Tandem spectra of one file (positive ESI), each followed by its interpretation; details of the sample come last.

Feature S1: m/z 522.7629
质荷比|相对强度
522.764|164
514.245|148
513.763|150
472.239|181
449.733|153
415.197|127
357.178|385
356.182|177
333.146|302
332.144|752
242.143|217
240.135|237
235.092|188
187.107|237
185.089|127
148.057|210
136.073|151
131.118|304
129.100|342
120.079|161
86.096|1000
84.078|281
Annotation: Low-mass fragments fit 86.096 C5H12N+. tR 2.1 min.

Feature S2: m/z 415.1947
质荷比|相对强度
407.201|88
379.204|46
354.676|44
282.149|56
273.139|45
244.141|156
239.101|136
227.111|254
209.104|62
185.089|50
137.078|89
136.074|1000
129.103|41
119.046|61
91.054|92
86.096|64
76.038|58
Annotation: Best ion formula, uncertain: C21H27N4O5+. A better scan would help confirm this. (p = 0.65). tR 2.1 min.
Fragment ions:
  76.038: C2H6NO2+
  86.096: C5H12N+
  91.054: C7H7+
  209.104: C9H13N4O2+
  227.111: C9H15N4O3+
  239.101: C11H15N2O4+
  273.139: C19H17N2+
  282.149: C18H20NO2+

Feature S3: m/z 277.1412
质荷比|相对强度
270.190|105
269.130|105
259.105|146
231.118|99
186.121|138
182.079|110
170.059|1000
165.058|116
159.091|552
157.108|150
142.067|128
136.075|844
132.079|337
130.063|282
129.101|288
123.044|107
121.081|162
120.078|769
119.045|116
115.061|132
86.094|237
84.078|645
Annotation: Low-mass fragments fit 159.091 C10H11N2+, 123.044 C7H7O2+. tR 2.1 min.

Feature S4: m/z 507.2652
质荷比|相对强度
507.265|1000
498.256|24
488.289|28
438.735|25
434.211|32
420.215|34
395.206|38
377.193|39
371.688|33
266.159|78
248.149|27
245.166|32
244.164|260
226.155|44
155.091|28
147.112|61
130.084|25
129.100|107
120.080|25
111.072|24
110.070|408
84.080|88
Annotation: Low-mass fragments fit 147.112 C6H15N2O2+, 84.080 C5H10N+. tR 2.2 min.

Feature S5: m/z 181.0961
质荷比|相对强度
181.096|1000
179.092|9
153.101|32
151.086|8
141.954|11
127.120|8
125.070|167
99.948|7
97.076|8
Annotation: Best ion formula, uncertain: C9H13N2O2+. Possibly formed in the source. (p = 0.64). tR 2.2 min.
Fragment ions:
  97.076: C5H9N2+ loss of C4H4O2
  125.070: C6H9N2O+ loss of C3H4O
  151.086: C8H11N2O+ loss of CH2O
  153.101: C8H13N2O+ loss of CO

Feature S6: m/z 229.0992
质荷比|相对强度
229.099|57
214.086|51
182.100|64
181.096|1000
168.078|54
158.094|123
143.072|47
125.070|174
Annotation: Tentatively cyclo(methionylpropyl), CSCCC1NC(=O)C2CCCN2C1=O or a related isomer (C10H16N2O2S, [M+H]+). (p = 0.64). tR 2.2 min.
Fragment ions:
  125.070: C6H9N2O+
  181.096: C9H13N2O2+ loss of CH4S
  229.099: precursor
Ranked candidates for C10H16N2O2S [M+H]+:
  cyclo(methionylpropyl), CSCCC1NC(=O)C2CCCN2C1=O 0.64
  not listed 0.36

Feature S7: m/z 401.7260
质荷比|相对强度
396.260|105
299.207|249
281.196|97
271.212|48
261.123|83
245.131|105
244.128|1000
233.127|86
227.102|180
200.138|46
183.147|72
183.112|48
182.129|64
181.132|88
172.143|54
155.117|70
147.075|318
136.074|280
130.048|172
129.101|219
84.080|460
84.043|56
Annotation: Low-mass fragments fit 172.143 C8H18N3O+, 147.075 C5H11N2O3+, 84.080 C5H10N+. tR 2.2 min.

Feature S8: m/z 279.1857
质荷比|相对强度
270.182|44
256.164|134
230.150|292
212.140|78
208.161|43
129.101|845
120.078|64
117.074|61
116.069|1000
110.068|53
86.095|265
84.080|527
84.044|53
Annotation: Best ion formula, uncertain: C19H23N2+. A better scan would help confirm this. Some main peaks are unassigned, so the spectrum may be mixed. tR 2.2 min.

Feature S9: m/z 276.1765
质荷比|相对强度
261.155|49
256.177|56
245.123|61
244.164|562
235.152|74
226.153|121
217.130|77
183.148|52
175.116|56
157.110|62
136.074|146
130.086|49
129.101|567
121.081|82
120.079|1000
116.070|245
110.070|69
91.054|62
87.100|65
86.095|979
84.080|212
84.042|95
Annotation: Low-mass fragments fit 91.054 C7H7+, 86.095 C5H12N+, 84.080 C5H10N+. tR 2.2 min.

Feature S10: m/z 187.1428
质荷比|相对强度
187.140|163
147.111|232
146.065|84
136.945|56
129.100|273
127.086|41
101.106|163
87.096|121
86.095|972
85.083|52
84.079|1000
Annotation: Ion formula C9H19N2O2+; adduct and structure open. A better scan would help confirm this. tR 2.2 min.

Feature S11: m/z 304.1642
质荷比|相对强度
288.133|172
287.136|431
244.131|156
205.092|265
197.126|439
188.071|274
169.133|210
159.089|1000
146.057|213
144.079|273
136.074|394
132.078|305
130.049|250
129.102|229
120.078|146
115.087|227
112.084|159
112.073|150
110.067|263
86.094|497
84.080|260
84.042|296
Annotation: Tentatively Val-trp, CC(C)C(N)C(=O)NC(Cc1c[nH]c2ccccc12)C(=O)O or a related isomer (C16H21N3O3, [M+H]+). (p = 0.58). tR 2.2 min.
Fragment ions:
  84.080: C5H10N+
  115.087: C5H11N2O+
  129.102: C6H13N2O+
  130.049: C5H8NO3+
  136.074: C8H10NO+
  146.057: C4H8N3O3+
  169.133: C9H17N2O+
  188.071: C11H10NO2+
  197.126: C10H17N2O2+
  244.131: C15H18NO2+ loss of CH4N2O
  288.133: C15H18N3O3+ loss of CH4
Ranked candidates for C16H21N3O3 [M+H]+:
  Val-trp, CC(C)C(N)C(=O)NC(Cc1c[nH]c2ccccc12)C(=O)O 0.31
  tryptophylvaline, CC(C)C(NC(=O)C(N)Cc1c[nH]c2ccccc12)C(=O)O 0.12
  2-(2-aminopentanoylamino)-3-(1H-indol-3-yl)propanoic acid, CCCC(N)C(=O)NC(Cc1c[nH]c2ccccc12)C(=O)O 0.07
  not listed 0.50

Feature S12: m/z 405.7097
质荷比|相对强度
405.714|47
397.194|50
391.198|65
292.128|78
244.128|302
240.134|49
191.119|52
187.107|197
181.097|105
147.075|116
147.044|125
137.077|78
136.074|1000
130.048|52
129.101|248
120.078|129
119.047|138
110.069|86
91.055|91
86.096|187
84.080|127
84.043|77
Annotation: Low-mass fragments fit 91.055 C7H7+, 86.096 C5H12N+, 84.080 C5H10N+. tR 2.2 min.

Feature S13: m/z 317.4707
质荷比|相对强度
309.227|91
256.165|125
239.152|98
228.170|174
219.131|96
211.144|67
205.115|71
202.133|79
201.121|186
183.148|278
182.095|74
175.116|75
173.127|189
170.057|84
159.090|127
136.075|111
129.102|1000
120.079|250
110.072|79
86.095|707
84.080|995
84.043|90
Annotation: Low-mass fragments fit 84.080 C5H10N+. tR 2.2 min.

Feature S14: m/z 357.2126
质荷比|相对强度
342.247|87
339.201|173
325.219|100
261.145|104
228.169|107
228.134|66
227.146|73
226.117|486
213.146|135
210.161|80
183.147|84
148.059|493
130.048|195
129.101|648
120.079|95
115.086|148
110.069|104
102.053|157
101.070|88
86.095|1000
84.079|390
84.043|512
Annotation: C16H29N4O5+; most likely C16H28N4O5 as [M+H]+. No structure assigned. (p = 0.86). tR 2.3 min.
Fragment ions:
  86.095: C5H12N+
  101.070: C4H9N2O+
  115.086: C5H11N2O+
  129.101: C6H13N2O+
  148.059: C5H10NO4+
  226.117: C10H16N3O3+
  228.134: C10H18N3O3+
  228.169: C11H22N3O2+
  261.145: C11H21N2O5+ loss of C5H8N2
  339.201: C16H27N4O4+ loss of H2O

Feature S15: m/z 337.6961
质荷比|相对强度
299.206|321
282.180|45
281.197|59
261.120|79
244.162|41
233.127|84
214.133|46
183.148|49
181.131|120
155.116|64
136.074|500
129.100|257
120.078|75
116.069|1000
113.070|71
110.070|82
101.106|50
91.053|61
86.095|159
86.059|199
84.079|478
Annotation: Low-mass fragments fit 116.069 C5H10NO2+, 86.095 C5H12N+, 86.059 C4H8NO+. tR 2.3 min.

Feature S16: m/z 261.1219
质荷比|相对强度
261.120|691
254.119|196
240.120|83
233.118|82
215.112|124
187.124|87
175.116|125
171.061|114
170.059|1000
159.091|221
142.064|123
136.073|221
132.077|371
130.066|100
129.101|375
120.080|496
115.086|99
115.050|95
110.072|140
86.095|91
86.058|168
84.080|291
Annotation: Best ion formula, uncertain: C14H17N2O3+. A better scan would help confirm this. (p = 0.70). tR 2.3 min.
Fragment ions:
  84.080: C5H10N+
  115.050: C4H7N2O2+
  115.086: C5H11N2O+
  129.101: C6H13N2O+
  130.066: C9H8N+
  142.064: C10H8N+
  159.091: C10H11N2+
  170.059: C11H8NO+ loss of C3H9NO2
  187.124: C12H15N2+ loss of C2H2O3
  261.120: precursor

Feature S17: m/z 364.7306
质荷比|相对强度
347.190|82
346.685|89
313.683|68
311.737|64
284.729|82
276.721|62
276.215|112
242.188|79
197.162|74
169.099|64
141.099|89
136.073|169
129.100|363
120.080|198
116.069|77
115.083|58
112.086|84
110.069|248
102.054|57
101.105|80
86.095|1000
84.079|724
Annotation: Low-mass fragments fit 116.069 C5H10NO2+, 102.054 C4H8NO2+, 86.095 C5H12N+, 84.079 C5H10N+. tR 2.3 min.

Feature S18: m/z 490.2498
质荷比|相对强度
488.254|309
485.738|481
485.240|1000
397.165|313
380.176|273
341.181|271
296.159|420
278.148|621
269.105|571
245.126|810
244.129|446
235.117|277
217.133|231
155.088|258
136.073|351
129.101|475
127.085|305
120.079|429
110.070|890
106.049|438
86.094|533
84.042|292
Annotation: Low-mass fragments fit 106.049 C3H8NO3+. tR 2.3 min.

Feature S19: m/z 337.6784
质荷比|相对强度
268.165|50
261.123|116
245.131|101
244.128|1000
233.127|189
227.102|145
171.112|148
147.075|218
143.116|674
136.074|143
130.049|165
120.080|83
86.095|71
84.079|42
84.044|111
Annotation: Low-mass fragments fit 130.049 C5H8NO3+, 86.095 C5H12N+. tR 2.3 min.

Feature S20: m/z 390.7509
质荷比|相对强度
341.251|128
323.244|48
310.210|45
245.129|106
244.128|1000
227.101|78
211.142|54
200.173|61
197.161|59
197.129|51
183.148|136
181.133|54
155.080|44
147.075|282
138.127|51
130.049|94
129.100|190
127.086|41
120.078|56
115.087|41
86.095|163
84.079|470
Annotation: Low-mass fragments fit 138.127 C9H16N+, 86.095 C5H12N+. tR 2.4 min.

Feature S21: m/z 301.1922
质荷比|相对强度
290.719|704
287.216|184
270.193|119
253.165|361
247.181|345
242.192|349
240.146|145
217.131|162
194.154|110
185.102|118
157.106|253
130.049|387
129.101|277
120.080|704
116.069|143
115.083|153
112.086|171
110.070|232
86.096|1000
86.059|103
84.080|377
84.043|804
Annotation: Low-mass fragments fit 86.096 C5H12N+, 86.059 C4H8NO+, 84.080 C5H10N+. tR 2.4 min.

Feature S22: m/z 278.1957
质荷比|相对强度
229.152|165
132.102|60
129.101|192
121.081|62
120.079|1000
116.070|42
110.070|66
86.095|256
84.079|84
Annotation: Low-mass fragments fit 132.102 C6H14NO2+, 86.095 C5H12N+. tR 2.4 min.

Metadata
Species named by the depositors: Homo sapiens
Mass spectrometer: maXis
This injection: extract: SPE, 100% methanol elution; strain: Megasphaera micronuciformis DNF00954; setting: anaerobic; method: C18 reverse phase, positive ESI, maXis Impact HD; medium: brain heart infusion broth; material: culture supernatant
Data set: HMP cultures full set
Tags: bacteria, cultures, gut
